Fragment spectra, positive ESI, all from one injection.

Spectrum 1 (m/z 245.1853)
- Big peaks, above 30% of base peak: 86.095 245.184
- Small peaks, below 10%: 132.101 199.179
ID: Tentatively H-Leu-Ile-OH, CCC(C)C(NC(=O)C(N)CC(C)C)C(=O)O or a related isomer (C12H24N2O3, [M+H]+). Estimated probability 0.52. Eluted at 1.7 min.
Candidates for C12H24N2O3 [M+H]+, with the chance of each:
Isoleucylisoleucine, CCC(C)C(N)C(=O)NC(C(=O)O)C(C)CC (6%)
Leucylleucine, CC(C)CC(N)C(=O)NC(CC(C)C)C(=O)O (5%)
H-Leu-Ile-OH, CCC(C)C(NC(=O)C(N)CC(C)C)C(=O)O (5%)
H-Ile-Leu-OH, CCC(C)C(N)C(=O)NC(CC(C)C)C(=O)O (4%)
not listed (80%)
Peak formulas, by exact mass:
245.184 precursor
199.179 C11H23N2O+ (loss of CH2O2)
132.101 C6H14NO2+ (loss of C6H11NO)
86.095 C5H12N+ (loss of C7H13NO3)

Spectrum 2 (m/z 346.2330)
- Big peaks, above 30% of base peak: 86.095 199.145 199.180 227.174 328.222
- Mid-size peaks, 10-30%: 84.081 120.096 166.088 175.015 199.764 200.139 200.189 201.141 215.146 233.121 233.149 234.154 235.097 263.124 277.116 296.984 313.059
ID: Tentative composition C16H32N3O5+. Estimated probability 0.81. Eluted at 1.8 min.
Candidates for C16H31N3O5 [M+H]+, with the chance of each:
Ile-Ile-Thr, CCC(C)C(N)C(=O)NC(C(=O)NC(C(=O)O)C(C)O)C(C)CC (12%)
Leu-Ile-Thr, CCC(C)C(NC(=O)C(N)CC(C)C)C(=O)NC(C(=O)O)C(C)O (6%)
CCC(C)C(NC(=O)C(N)CC(C)C)C(=O)NC(CCO)C(=O)O (in silico) (3%)
not listed (79%)
Peak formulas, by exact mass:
328.222 C16H30N3O4+ (loss of H2O)
233.149 C10H21N2O4+ (loss of C6H11NO)
227.174 C12H23N2O2+ (loss of C4H9NO3)
200.139 C9H18N3O2+ (loss of C7H14O3)
199.180 C11H23N2O+ (loss of C5H9NO4)
86.095 C5H12N+
84.081 C5H10N+

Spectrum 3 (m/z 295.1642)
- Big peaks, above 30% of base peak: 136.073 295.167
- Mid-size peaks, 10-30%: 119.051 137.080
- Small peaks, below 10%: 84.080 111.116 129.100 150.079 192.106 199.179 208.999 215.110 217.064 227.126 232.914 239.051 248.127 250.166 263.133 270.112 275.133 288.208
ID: Fragments with one fitting formula: 111.116 C8H15+, 84.080 C5H10N+. Eluted at 1.9 min.

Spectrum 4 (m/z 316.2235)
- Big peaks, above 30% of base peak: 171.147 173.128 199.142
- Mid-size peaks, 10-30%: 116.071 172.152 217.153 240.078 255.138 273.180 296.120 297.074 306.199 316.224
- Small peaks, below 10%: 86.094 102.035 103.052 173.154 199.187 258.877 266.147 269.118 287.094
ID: Likely formula C15H29N3O4 ([M+H]+, ion C15H30N3O4+). This scan alone may not settle the call. Estimated probability 0.75. Eluted at 2.0 min.
Candidates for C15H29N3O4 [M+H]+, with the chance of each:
CC(C)C(N)C(=O)NC(C(=O)NC(C(=O)O)C(C)C)C(C)C (12%)
not listed (88%)
Peak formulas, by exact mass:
316.224 precursor
273.180 C13H25N2O4+ (loss of C2H5N)
217.153 C10H21N2O3+ (loss of C5H9NO)
199.142 C10H19N2O2+ (loss of C5H11NO2)
173.128 C8H17N2O2+ (loss of C7H13NO2)

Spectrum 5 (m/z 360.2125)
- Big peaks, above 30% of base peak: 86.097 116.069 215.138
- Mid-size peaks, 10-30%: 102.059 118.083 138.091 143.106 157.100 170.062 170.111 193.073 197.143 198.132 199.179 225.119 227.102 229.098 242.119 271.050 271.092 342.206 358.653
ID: Likely formula C16H29N3O6 ([M+H]+, ion C16H30N3O6+). Estimated probability 0.73. Eluted at 2.1 min.
Candidates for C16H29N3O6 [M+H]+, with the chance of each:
Leu-Glu-Val, CC(C)CC(N)C(=O)NC(CCC(=O)O)C(=O)NC(C(=O)O)C(C)C (22%)
Glu-Ile-Val, CCC(C)C(NC(=O)C(N)CCC(=O)O)C(=O)NC(C(=O)O)C(C)C (7%)
Ile-Glu-Val, CCC(C)C(N)C(=O)NC(CCC(=O)O)C(=O)NC(C(=O)O)C(C)C (4%)
Glu-Leu-Val, CC(C)CC(NC(=O)C(N)CCC(=O)O)C(=O)NC(C(=O)O)C(C)C (4%)
not listed (63%)
Peak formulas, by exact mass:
227.102 C10H15N2O4+ (loss of C6H15NO2)
215.138 C10H19N2O3+ (loss of C6H11NO3)
199.179 C11H23N2O+ (loss of C5H7NO5)
193.073 C10H11NO3+•
157.100 C12H13+
143.106 C8H15O2+
138.091 C8H12NO+
116.069 C5H10NO2+

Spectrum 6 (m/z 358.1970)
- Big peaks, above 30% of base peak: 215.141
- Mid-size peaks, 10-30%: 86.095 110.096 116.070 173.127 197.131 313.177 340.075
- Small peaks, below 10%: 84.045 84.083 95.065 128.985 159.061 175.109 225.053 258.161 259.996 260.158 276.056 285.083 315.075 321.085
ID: Tentative composition C16H28N3O6+. Estimated probability 0.55. Eluted at 2.1 min.
Candidates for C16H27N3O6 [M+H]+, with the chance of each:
Glu-Ile-Pro, CCC(C)C(NC(=O)C(N)CCC(=O)O)C(=O)N1CCCC1C(=O)O (10%)
Leu-Glu-Pro, CC(C)CC(N)C(=O)NC(CCC(=O)O)C(=O)N1CCCC1C(=O)O (7%)
Ile-Glu-Pro, CCC(C)C(N)C(=O)NC(CCC(=O)O)C(=O)N1CCCC1C(=O)O (7%)
not listed (76%)
Peak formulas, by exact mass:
260.158 C11H22N3O4+ (loss of C5H6O2)
197.131 C15H17+ (loss of CH11N3O6)
173.127 C8H17N2O2+ (loss of C8H11NO4)
116.070 C5H10NO2+
110.096 C7H12N+
84.045 C4H6NO+

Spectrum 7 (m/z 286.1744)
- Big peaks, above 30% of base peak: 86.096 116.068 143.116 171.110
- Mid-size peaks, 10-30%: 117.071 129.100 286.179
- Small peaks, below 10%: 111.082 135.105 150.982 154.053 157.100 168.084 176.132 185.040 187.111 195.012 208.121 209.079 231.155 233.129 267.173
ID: Tentative composition C13H24N3O4+. Much of the strong signal is not assigned to this ion. Eluted at 2.1 min.

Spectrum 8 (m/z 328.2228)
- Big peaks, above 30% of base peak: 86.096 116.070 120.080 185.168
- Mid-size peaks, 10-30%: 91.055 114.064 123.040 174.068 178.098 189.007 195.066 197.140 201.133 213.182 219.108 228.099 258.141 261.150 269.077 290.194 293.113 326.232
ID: Likely formula C16H29N3O4 ([M+H]+, ion C16H30N3O4+). This scan alone may not settle the call. Estimated probability 0.74. Eluted at 2.2 min.
Candidates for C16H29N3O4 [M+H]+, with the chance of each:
Ile-Val-Pro, CCC(C)C(N)C(=O)NC(C(=O)N1CCCC1C(=O)O)C(C)C (13%)
Val-Leu-Pro, CC(C)CC(NC(=O)C(N)C(C)C)C(=O)N1CCCC1C(=O)O (13%)
Leu-Val-Pro, CC(C)CC(N)C(=O)NC(C(=O)N1CCCC1C(=O)O)C(C)C (12%)
Val-Ile-Pro, CCC(C)C(NC(=O)C(N)C(C)C)C(=O)N1CCCC1C(=O)O (11%)
not listed (51%)
Peak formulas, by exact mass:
174.068 C11H10O2+•
123.040 C2H7N2O4+
120.080 C8H10N+
116.070 C5H10NO2+
86.096 C5H12N+

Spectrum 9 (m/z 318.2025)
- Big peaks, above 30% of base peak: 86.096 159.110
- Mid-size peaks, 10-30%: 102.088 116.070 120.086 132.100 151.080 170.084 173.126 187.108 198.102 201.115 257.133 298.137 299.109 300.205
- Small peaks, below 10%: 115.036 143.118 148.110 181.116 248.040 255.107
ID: The ion is C14H28N3O5+. This scan alone may not settle the call. Much of the strong signal is not assigned to this ion. Eluted at 2.2 min.

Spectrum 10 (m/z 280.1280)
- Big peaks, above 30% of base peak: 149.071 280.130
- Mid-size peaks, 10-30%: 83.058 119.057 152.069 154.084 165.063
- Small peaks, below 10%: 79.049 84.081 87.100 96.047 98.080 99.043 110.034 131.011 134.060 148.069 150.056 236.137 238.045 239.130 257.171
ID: Neutral losses: CO2 to 236.137. Fragments with one fitting formula: 110.034 C4H4N3O+, 84.081 C5H10N+. Possible markers: 84.081 (lysine or pipecolate immonium). Eluted at 2.2 min.

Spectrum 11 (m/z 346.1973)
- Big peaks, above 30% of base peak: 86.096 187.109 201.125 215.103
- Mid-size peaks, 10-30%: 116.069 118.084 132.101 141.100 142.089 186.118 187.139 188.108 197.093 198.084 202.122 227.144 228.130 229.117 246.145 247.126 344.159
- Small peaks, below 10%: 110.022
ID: Tentative composition C15H28N3O6+. Estimated probability 0.53. Eluted at 2.3 min.
Candidates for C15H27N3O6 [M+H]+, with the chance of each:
Leu-Asp-Val, CC(C)CC(N)C(=O)NC(CC(=O)O)C(=O)NC(C(=O)O)C(C)C (36%)
not listed (64%)
Peak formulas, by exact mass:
247.126 C10H19N2O5+ (loss of C5H9NO)
229.117 C10H17N2O4+ (loss of C5H11NO2)
215.103 C12H13N3O+•
202.122 C13H16NO+ (loss of C2H12N2O5)
201.125 C12H15N3+•
197.093 C12H11N3+•
187.109 C11H13N3+•
132.101 C6H14NO2+
116.069 C5H10NO2+
86.096 C5H12N+

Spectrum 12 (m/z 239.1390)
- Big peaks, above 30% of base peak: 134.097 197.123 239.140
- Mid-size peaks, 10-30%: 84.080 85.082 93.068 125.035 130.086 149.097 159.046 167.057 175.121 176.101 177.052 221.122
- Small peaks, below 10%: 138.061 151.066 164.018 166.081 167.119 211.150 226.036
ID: Fragments with one fitting formula: 130.086 C6H12NO2+, 84.080 C5H10N+. Possible markers: 84.080 (lysine or pipecolate immonium). Eluted at 2.3 min.

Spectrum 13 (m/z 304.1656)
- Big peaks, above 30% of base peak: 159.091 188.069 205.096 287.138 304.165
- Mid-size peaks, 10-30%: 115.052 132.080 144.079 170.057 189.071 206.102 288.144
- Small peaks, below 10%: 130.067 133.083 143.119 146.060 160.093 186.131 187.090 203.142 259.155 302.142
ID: Tentatively tryptophylvaline, CC(C)C(NC(=O)C(N)Cc1c[nH]c2ccccc12)C(=O)O or a related isomer (C16H21N3O3, [M+H]+). Estimated probability 0.53. Eluted at 2.3 min.
Candidates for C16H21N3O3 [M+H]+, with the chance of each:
tryptophylvaline, CC(C)C(NC(=O)C(N)Cc1c[nH]c2ccccc12)C(=O)O (53%)
Val-trp, CC(C)C(N)C(=O)NC(Cc1c[nH]c2ccccc12)C(=O)O (11%)
not listed (36%)
Peak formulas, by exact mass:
304.165 precursor
287.138 C16H19N2O3+ (loss of NH3)
205.096 C11H13N2O2+ (loss of C5H9NO)
203.142 C14H19O+ (loss of C2H3N3O2)
188.069 C11H10NO2+ (loss of C5H12N2O)
159.091 C10H11N2+ (loss of C6H11NO3)
144.079 C10H10N+ (loss of C6H12N2O3)
132.080 C9H10N+ (loss of C7H12N2O3)

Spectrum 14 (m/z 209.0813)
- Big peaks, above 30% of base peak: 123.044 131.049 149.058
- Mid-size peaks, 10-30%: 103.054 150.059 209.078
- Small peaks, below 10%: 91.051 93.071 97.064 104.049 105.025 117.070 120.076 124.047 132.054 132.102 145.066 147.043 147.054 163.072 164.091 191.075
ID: Fragments with one fitting formula: 123.044 C7H7O2+, 117.070 C9H9+, 103.054 C8H7+. Eluted at 2.3 min.

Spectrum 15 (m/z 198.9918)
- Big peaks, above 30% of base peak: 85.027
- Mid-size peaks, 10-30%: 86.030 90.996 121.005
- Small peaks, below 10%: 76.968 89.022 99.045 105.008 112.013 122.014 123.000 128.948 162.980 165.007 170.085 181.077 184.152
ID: Tentative composition C6H9Cl2O3+. This scan alone may not settle the call. Estimated probability 0.73. Eluted at 2.3 min.
Candidates, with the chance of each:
3-hydroxy-3-methylpentanedioyl dichloride, CC(O)(CC(=O)Cl)CC(=O)Cl as [M+H]+ (6%)
5-chloro-6-(chloromethyl)oxane-2,3,4-triol, OC1OC(CCl)C(Cl)C(O)C1O as [M+H-H2O]+ (4%)
2,5-dichloro-7-oxabicyclo[4.1.0]heptane-3,4-diol, OC1C(O)C(Cl)C2OC2C1Cl as [M+H]+ (4%)
not listed (86%)
Peak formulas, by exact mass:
121.005 C4H6ClO2+ (loss of C2H3ClO)
85.027 C4H5O2+ (loss of C2H4Cl2O)

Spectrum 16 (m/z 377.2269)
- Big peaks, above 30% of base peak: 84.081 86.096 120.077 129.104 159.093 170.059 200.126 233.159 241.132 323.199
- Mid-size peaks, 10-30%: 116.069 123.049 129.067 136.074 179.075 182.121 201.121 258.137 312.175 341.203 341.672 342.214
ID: Tentative composition C17H33N2O7+. This spectrum alone may not be enough to confirm it. Eluted at 2.3 min.

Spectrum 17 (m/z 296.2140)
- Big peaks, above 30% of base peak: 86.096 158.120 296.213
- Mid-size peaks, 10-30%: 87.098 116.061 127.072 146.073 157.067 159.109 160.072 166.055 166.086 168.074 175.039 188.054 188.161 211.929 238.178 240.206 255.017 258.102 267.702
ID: Fragments with one fitting formula: 86.096 C5H12N+. Possible markers: 86.096 (leucine or isoleucine immonium). Eluted at 2.4 min.

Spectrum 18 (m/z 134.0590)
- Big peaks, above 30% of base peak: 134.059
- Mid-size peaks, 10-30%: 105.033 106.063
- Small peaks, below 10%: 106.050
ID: Tentative composition C8H8NO+. Eluted at 2.4 min.

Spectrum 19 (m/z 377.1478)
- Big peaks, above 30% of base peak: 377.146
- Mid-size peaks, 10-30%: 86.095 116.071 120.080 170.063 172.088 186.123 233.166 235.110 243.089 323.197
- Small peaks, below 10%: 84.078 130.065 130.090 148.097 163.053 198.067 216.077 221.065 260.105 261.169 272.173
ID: Fragments with one fitting formula: 130.065 C9H8N+, 120.080 C8H10N+, 116.071 C5H10NO2+. Possible markers: 130.065 (indole methylene), 120.080 (phenylalanine immonium). Eluted at 2.4 min.

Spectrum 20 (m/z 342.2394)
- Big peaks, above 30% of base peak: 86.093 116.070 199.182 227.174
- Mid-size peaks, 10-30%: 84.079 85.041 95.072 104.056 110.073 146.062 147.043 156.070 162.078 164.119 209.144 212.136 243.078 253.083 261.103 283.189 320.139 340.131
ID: Tentative composition C17H32N3O4+. This scan alone may not settle the call. Much of the strong signal is not assigned to this ion. Eluted at 2.4 min.

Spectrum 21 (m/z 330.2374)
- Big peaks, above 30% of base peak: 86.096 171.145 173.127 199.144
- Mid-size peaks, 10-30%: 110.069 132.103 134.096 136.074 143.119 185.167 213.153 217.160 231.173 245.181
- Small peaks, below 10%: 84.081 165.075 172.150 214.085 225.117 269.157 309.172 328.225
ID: Tentative composition C16H32N3O4+. Eluted at 2.4 min.

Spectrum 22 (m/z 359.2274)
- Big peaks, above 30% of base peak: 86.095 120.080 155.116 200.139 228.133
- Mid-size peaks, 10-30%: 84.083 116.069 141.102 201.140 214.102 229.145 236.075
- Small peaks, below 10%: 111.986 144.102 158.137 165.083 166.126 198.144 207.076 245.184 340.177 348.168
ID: Tentative composition C16H31N4O5+. Estimated probability 0.55. Eluted at 2.4 min.
Candidates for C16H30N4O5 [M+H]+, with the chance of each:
Asn-Ile-Ile, CCC(C)C(NC(=O)C(NC(=O)C(N)CC(N)=O)C(C)CC)C(=O)O (4%)
Asn-Leu-Leu, CC(C)CC(NC(=O)C(CC(C)C)NC(=O)C(N)CC(N)=O)C(=O)O (4%)
Leu-Asn-Leu, CC(C)CC(N)C(=O)NC(CC(N)=O)C(=O)NC(CC(C)C)C(=O)O (4%)
Ile-Asn-Ile, CCC(C)C(N)C(=O)NC(CC(N)=O)C(=O)NC(C(=O)O)C(C)CC (4%)
not listed (84%)
Peak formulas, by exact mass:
245.184 C12H25N2O3+ (loss of C4H6N2O2)
228.133 C10H18N3O3+ (loss of C6H13NO2)
200.139 C9H18N3O2+ (loss of C7H13NO3)
141.102 C7H13N2O+
120.080 C8H10N+
116.069 C5H10NO2+

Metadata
Sample origin: Homo sapiens
Mass spectrometer: maXis
Run details: extract: methanol-water (1:1); method: reverse phase C18, ESI positive, maXis II; clinical group: healthy; material: feces
Dataset: twin study
